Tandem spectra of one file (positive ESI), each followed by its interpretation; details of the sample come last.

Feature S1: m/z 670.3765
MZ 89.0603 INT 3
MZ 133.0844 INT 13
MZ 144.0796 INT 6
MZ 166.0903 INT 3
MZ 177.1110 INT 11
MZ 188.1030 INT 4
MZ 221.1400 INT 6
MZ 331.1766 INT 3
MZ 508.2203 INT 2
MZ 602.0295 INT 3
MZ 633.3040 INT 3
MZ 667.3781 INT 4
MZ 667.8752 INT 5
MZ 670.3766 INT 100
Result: Ion formula probably C32H57NNaO12+. Another ion of the same compound would help confirm this. Eluted at 3.4 min.

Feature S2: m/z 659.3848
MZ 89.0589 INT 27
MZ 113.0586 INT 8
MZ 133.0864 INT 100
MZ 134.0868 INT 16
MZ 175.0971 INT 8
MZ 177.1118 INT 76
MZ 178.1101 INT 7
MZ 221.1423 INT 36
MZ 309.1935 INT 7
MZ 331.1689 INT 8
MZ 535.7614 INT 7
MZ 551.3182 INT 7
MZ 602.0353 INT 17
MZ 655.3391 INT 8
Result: Fragments with one fitting formula: 133.0864 C6H13O3+, 89.0589 C4H9O2+. Often a marker: 133.0864 (polyethylene glycol unit), 89.0589 (polyethylene glycol unit); isomers are possible. Formula: undetermined. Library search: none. Eluted at 3.4 min.

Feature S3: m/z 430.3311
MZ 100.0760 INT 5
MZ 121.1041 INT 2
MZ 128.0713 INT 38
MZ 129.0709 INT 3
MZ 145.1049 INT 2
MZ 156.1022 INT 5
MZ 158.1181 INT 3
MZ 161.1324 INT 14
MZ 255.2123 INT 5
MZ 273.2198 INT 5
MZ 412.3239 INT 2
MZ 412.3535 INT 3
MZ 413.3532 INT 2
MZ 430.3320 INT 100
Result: Main product ions: 273.2198 C19H29O+, 161.1324 C12H17+, 156.1022 C8H14NO2+, 128.0713 C6H10NO2+. Ion C27H44NO3+, likely [M+H]+ of C27H43NO3; structure open. Class: Steroids and steroid derivatives. Confidence 0.83. Eluted at 3.4 min.

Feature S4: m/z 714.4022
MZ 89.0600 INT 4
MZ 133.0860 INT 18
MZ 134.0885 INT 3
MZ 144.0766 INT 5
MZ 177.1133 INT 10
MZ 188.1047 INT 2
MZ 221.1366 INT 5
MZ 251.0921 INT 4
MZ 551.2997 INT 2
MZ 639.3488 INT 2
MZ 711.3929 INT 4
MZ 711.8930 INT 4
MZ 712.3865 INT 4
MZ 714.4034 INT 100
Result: Fragments with one fitting formula: 144.0766 C5H10N3O2+, 89.0600 C4H9O2+. Often a marker: 89.0600 (polyethylene glycol unit); isomers are possible. Formula: undetermined. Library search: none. Eluted at 3.5 min.

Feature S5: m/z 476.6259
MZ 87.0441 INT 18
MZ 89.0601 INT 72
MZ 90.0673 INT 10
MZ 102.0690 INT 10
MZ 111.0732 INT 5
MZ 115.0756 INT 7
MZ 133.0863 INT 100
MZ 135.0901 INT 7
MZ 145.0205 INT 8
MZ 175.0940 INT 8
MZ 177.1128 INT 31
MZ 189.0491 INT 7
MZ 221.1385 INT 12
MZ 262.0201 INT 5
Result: Fragments with one fitting formula: 133.0863 C6H13O3+, 115.0756 C6H11O2+, 89.0601 C4H9O2+, 87.0441 C4H7O2+. Often a marker: 133.0863 (polyethylene glycol unit), 89.0601 (polyethylene glycol unit); isomers are possible. Formula: undetermined. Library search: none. Eluted at 3.5 min.

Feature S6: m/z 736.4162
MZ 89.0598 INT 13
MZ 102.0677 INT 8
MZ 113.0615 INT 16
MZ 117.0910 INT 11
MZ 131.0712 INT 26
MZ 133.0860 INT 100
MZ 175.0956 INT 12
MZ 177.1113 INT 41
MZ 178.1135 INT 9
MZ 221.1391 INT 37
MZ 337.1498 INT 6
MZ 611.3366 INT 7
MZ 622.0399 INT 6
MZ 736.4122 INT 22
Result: Fragments with one fitting formula: 89.0598 C4H9O2+. Formula: undetermined. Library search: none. Eluted at 3.6 min.

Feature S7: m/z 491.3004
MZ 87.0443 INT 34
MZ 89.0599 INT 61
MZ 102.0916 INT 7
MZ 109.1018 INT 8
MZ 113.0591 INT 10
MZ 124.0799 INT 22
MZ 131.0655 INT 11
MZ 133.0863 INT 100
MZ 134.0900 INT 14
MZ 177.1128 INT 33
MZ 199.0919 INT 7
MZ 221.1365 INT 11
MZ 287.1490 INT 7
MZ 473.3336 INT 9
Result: Fragments with one fitting formula: 133.0863 C6H13O3+, 109.1018 C8H13+, 102.0916 C5H12NO+, 89.0599 C4H9O2+, 87.0443 C4H7O2+. Often a marker: 133.0863 (polyethylene glycol unit), 89.0599 (polyethylene glycol unit); isomers are possible. Formula: undetermined. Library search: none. Eluted at 3.6 min.

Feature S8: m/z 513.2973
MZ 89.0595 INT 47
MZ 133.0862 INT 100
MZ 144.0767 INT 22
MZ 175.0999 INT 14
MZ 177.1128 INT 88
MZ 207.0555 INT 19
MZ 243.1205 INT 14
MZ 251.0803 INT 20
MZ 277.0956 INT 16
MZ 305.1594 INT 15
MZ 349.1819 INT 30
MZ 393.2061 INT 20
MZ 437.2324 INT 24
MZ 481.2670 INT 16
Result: Fragments with one fitting formula: 133.0862 C6H13O3+, 89.0595 C4H9O2+. Often a marker: 133.0862 (polyethylene glycol unit), 89.0595 (polyethylene glycol unit); isomers are possible. Formula: undetermined. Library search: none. Eluted at 3.6 min.

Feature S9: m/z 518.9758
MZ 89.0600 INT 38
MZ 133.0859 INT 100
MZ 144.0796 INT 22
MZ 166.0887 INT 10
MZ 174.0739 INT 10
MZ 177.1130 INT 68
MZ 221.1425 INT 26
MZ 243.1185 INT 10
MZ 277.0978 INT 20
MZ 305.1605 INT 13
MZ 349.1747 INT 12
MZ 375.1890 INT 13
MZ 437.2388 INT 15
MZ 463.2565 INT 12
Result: Fragments with one fitting formula: 89.0600 C4H9O2+. Often a marker: 89.0600 (polyethylene glycol unit); isomers are possible. Formula: undetermined. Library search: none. Eluted at 3.6 min.

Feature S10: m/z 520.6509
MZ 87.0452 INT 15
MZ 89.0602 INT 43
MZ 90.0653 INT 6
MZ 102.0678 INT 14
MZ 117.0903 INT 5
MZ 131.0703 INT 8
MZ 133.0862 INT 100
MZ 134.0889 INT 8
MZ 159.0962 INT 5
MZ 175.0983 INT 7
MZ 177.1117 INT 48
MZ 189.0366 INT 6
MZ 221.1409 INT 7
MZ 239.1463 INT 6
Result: Fragments with one fitting formula: 133.0862 C6H13O3+, 89.0602 C4H9O2+. Often a marker: 133.0862 (polyethylene glycol unit), 89.0602 (polyethylene glycol unit); isomers are possible. Formula: undetermined. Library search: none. Eluted at 3.6 min.

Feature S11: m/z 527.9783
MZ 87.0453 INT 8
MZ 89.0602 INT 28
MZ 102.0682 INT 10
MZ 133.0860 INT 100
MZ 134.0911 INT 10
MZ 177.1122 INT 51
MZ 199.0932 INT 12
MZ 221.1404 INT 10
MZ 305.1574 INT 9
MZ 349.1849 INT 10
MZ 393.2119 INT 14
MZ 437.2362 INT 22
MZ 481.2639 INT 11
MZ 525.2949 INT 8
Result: Fragments with one fitting formula: 133.0860 C6H13O3+, 89.0602 C4H9O2+. Often a marker: 133.0860 (polyethylene glycol unit), 89.0602 (polyethylene glycol unit); isomers are possible. Formula: undetermined. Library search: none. Eluted at 3.7 min.

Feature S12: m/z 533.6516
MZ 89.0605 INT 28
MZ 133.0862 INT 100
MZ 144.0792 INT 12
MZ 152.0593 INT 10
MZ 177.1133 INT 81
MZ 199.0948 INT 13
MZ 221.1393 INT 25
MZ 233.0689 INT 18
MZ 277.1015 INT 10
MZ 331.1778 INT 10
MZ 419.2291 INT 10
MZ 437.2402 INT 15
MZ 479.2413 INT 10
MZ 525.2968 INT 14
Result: Fragments with one fitting formula: 133.0862 C6H13O3+, 89.0605 C4H9O2+. Often a marker: 133.0862 (polyethylene glycol unit), 89.0605 (polyethylene glycol unit); isomers are possible. Formula: undetermined. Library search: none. Eluted at 3.7 min.

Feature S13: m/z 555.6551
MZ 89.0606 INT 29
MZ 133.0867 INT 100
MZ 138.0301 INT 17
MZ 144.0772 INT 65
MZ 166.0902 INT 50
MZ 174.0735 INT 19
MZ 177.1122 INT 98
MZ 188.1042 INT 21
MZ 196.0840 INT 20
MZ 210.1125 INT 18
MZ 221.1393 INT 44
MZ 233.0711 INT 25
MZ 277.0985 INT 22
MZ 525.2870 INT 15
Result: Fragments with one fitting formula: 133.0867 C6H13O3+, 89.0606 C4H9O2+. Often a marker: 133.0867 (polyethylene glycol unit), 89.0606 (polyethylene glycol unit); isomers are possible. Formula: undetermined. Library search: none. Eluted at 3.7 min.

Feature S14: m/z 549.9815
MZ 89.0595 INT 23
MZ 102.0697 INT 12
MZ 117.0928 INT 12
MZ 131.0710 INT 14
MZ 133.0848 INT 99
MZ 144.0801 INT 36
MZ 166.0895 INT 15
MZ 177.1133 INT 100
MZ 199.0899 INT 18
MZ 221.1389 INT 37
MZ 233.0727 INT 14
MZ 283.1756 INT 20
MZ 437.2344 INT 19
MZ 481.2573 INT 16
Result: Fragments with one fitting formula: 144.0801 C10H10N+, 131.0710 C6H11O3+, 89.0595 C4H9O2+. Often a marker: 89.0595 (polyethylene glycol unit); isomers are possible. Formula: undetermined. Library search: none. Eluted at 3.7 min.

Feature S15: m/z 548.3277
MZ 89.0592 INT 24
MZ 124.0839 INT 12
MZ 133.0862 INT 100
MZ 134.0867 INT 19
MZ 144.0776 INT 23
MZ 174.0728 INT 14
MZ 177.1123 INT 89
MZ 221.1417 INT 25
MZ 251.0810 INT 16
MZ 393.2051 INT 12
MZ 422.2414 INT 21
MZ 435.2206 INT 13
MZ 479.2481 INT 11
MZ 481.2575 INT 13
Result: Main product ions: 177.1123 C8H17O4+, 133.0862 C6H13O3+. Ion formula probably C23H50NO13+. Confidence 0.58. Eluted at 3.7 min.

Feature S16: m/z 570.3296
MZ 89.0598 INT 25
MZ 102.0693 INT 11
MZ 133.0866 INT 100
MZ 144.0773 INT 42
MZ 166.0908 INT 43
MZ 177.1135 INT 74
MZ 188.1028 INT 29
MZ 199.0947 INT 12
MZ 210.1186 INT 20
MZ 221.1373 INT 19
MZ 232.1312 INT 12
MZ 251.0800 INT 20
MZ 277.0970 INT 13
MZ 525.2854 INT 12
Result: Fragments with one fitting formula: 133.0866 C6H13O3+, 89.0598 C4H9O2+. Often a marker: 133.0866 (polyethylene glycol unit), 89.0598 (polyethylene glycol unit); isomers are possible. Formula: undetermined. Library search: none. Eluted at 3.7 min.

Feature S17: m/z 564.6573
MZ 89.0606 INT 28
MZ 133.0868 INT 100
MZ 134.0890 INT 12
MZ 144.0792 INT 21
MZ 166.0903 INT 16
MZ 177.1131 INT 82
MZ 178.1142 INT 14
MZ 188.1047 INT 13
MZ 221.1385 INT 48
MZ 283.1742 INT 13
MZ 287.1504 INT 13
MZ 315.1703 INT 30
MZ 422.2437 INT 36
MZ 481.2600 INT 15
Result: Fragments with one fitting formula: 133.0868 C6H13O3+, 89.0606 C4H9O2+. Often a marker: 133.0868 (polyethylene glycol unit), 89.0606 (polyethylene glycol unit); isomers are possible. Formula: undetermined. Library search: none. Eluted at 3.7 min.

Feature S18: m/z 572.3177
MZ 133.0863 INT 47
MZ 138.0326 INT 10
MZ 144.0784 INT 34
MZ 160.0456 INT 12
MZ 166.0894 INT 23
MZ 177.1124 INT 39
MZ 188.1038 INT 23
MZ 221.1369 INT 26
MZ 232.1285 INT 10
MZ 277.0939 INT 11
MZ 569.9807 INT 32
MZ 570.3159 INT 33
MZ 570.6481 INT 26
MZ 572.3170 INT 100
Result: Fragments with one fitting formula: 133.0863 C6H13O3+. Often a marker: 133.0863 (polyethylene glycol unit); isomers are possible. Formula: undetermined. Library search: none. Eluted at 3.7 min.

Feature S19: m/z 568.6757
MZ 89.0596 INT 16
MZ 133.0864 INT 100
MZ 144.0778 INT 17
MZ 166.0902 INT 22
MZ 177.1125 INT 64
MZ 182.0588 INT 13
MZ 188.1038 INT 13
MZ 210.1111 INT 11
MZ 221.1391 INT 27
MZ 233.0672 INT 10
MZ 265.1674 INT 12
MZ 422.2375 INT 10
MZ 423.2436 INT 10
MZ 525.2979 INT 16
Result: Fragments with one fitting formula: 133.0864 C6H13O3+, 89.0596 C4H9O2+. Often a marker: 133.0864 (polyethylene glycol unit), 89.0596 (polyethylene glycol unit); isomers are possible. Formula: undetermined. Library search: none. Eluted at 3.7 min.

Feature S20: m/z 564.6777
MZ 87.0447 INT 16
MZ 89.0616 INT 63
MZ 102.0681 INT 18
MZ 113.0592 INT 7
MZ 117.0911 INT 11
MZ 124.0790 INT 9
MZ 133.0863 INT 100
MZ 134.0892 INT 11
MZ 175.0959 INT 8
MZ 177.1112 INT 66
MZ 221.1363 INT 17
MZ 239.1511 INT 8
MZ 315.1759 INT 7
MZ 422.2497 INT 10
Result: Fragments with one fitting formula: 133.0863 C6H13O3+, 117.0911 C6H13O2+, 87.0447 C4H7O2+. Often a marker: 133.0863 (polyethylene glycol unit); isomers are possible. Formula: undetermined. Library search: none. Eluted at 3.8 min.

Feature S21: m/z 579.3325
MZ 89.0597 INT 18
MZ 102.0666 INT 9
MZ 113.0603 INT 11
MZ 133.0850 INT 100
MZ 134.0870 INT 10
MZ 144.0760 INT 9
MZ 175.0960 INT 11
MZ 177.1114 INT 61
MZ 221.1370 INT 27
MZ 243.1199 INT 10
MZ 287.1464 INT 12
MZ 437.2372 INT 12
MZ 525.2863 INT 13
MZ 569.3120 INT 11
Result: Fragments with one fitting formula: 144.0760 C5H10N3O2+, 113.0603 C6H9O2+, 89.0597 C4H9O2+. Often a marker: 89.0597 (polyethylene glycol unit); isomers are possible. Formula: undetermined. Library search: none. Eluted at 3.8 min.

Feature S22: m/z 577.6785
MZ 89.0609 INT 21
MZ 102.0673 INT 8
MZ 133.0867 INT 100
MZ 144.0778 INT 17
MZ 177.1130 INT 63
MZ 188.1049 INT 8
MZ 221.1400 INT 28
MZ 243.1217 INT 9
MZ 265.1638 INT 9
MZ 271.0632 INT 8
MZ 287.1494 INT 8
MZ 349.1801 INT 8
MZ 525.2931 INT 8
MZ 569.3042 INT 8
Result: Fragments with one fitting formula: 133.0867 C6H13O3+. Often a marker: 133.0867 (polyethylene glycol unit); isomers are possible. Formula: undetermined. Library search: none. Eluted at 3.8 min.

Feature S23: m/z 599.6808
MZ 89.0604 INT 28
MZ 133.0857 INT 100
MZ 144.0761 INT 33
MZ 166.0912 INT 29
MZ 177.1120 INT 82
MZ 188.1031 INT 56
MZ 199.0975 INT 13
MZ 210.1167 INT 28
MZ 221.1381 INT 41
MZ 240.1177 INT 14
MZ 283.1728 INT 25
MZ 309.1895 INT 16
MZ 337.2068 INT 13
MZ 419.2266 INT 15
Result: Fragments with one fitting formula: 144.0761 C5H10N3O2+, 89.0604 C4H9O2+. Often a marker: 89.0604 (polyethylene glycol unit); isomers are possible. Formula: undetermined. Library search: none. Eluted at 3.8 min.

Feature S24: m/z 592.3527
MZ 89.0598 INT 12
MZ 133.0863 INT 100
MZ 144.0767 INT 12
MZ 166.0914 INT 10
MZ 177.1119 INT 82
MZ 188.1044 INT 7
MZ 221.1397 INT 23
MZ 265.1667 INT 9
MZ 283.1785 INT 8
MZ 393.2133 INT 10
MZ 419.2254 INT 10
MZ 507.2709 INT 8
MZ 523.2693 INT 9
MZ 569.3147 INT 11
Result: Fragments with one fitting formula: 133.0863 C6H13O3+, 89.0598 C4H9O2+. Often a marker: 133.0863 (polyethylene glycol unit); isomers are possible. Formula: undetermined. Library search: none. Eluted at 3.8 min.

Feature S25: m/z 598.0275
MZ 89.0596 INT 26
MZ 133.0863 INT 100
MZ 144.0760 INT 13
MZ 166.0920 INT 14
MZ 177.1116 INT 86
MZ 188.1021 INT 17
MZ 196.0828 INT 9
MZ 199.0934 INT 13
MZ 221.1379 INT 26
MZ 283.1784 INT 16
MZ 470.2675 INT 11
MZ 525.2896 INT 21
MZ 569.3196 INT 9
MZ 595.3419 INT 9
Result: Fragments with one fitting formula: 144.0760 C5H10N3O2+, 133.0863 C6H13O3+, 89.0596 C4H9O2+. Often a marker: 133.0863 (polyethylene glycol unit), 89.0596 (polyethylene glycol unit); isomers are possible. Formula: undetermined. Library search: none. Eluted at 3.8 min.

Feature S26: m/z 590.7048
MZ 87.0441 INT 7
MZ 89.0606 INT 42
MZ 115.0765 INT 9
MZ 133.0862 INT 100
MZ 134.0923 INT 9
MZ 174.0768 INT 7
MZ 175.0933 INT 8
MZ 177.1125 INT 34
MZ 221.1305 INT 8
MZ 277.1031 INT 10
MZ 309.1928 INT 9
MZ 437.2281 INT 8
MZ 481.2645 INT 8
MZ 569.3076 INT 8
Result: Fragments with one fitting formula: 133.0862 C6H13O3+, 89.0606 C4H9O2+, 87.0441 C4H7O2+. Often a marker: 133.0862 (polyethylene glycol unit), 89.0606 (polyethylene glycol unit); isomers are possible. Formula: undetermined. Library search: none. Eluted at 3.8 min.

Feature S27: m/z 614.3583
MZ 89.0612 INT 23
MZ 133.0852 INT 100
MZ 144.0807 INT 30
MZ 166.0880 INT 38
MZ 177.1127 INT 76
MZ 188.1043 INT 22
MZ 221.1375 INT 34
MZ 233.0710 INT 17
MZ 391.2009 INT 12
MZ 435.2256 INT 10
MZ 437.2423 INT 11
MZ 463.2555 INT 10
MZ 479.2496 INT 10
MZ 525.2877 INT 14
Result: Fragments with one fitting formula: 144.0807 C10H10N+. Formula: undetermined. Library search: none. Eluted at 3.8 min.

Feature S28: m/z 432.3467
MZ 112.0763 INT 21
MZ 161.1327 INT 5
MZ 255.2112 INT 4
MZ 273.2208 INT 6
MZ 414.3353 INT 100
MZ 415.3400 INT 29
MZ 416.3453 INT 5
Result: Neutral losses: H2O to 414.3353. Assigned ions: 414.3353 C27H44NO2+, 273.2208 C19H29O+, 112.0763 C6H10NO+. [M+H]+ of C27H45NO3; a weak lead is CC1CNC2C(C)C3C(CC4C5CCC6CC(O)CCC6(C)C5CCC43C)OC2(O)C1 or something close to it. Class: Steroids and steroid derivatives. Confidence 0.51. Eluted at 4.0 min.
Ranked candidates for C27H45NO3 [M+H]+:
  CC1CNC2C(C)C3C(CC4C5CCC6CC(O)CCC6(C)C5CCC43C)OC2(O)C1: 24%
  CC1CNC2(CC1O)OC1CC3C4CCC5CC(O)CCC5(C)C4CCC3(C)C1C2C: 6%
  Peimine, CC1CCC2N(C1)CC1C3CC4C(CC(O)C5CC(O)CCC54C)C3CCC1C2(C)O: 3%
  other: 67%

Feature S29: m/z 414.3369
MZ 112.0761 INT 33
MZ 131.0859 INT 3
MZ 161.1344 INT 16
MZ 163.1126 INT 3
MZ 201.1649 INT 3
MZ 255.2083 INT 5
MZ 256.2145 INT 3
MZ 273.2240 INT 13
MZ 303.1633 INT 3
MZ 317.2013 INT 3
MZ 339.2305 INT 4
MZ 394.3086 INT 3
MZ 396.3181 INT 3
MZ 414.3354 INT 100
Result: Assigned ions: 201.1649 C15H21+, 163.1126 C11H15O+, 131.0859 C10H11+, 112.0761 C6H10NO+. Ion C27H44NO2+, likely [M+H]+ of C27H43NO2; structure open. Eluted at 4.0 min.

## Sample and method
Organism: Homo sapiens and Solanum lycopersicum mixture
Mass spectrometer: maXis
Serum percent: 40
Extract: 70/30 methanol/water, SPE Oasis HLB
Material: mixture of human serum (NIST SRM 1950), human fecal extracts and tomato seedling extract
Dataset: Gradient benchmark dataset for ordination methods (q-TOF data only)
